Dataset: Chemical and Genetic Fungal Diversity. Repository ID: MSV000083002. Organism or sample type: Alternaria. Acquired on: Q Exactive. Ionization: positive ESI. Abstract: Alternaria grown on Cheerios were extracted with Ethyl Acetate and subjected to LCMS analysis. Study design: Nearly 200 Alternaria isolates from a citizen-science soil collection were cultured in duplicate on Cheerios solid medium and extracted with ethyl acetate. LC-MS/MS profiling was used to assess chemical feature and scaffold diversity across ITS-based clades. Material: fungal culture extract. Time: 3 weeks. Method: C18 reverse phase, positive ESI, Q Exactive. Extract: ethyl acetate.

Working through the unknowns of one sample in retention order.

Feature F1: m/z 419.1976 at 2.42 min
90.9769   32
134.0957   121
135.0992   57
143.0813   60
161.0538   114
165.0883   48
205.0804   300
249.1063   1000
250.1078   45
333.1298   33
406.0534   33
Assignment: Low-mass fragments fit 143.0813 C6H11N2O2+, 134.0957 C9H12N+.

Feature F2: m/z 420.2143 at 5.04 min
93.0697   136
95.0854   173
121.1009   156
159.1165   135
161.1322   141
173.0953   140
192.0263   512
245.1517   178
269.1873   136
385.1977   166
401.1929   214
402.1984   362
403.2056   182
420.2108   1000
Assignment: Tentative composition C24H31NNaO4+. This ion alone may not settle the call. Confidence 0.59.

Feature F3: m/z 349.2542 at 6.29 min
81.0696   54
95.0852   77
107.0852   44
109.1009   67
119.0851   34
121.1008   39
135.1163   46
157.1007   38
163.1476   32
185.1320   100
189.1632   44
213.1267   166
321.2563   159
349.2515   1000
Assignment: Low-mass fragments fit 109.1009 C8H13+, 95.0852 C7H11+, 81.0696 C6H9+.
